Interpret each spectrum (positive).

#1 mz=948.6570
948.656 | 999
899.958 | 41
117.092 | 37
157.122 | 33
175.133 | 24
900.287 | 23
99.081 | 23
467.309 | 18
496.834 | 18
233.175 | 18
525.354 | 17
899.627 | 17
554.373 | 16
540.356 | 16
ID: Small ions: 117.092 C6H13O2+, 99.081 C6H11O+. No confident formula. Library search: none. Observed at 481 s.

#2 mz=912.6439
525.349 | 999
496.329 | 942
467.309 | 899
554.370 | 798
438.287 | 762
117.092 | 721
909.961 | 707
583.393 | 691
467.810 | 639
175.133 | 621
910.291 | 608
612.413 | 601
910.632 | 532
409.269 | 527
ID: Small ions: 117.092 C6H13O2+. No confident formula. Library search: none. Observed at 475 s.

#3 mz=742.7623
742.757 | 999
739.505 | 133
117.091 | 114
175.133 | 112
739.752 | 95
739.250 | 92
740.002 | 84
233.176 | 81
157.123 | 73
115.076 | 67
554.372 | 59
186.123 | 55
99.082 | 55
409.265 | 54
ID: Small ions: 99.082 C6H11O+. No confident formula. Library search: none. Observed at 478 s.

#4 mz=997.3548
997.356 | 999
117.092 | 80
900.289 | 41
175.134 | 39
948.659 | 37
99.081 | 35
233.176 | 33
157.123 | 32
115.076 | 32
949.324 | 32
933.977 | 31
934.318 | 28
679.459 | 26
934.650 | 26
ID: Small ions: 117.092 C6H13O2+, 115.076 C6H11O2+, 99.081 C6H11O+. No confident formula. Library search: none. Observed at 479 s.

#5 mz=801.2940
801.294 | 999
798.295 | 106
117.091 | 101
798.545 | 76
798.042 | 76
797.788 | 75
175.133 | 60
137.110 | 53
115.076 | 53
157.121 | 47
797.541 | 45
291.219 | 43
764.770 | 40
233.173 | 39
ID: Small ions: 117.091 C6H13O2+, 115.076 C6H11O2+. No confident formula. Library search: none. Observed at 479 s.

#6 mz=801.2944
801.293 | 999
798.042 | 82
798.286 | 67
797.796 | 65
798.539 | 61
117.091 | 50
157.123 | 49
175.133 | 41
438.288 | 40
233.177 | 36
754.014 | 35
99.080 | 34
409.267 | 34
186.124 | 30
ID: No confident formula. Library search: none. Observed at 485 s.

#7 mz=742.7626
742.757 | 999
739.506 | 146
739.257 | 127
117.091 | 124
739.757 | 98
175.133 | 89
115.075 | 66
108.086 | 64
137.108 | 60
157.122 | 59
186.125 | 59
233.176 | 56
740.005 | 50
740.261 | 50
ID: Small ions: 137.108 C8H13N2+. No confident formula. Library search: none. Observed at 477 s.

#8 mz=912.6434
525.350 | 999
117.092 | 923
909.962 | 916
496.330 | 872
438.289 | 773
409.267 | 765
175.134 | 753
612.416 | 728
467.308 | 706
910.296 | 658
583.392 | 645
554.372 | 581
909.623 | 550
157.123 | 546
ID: Small ions: 117.092 C6H13O2+. No confident formula. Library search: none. Observed at 477 s.

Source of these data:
Instrument: impact HD
Run type: blank
Title: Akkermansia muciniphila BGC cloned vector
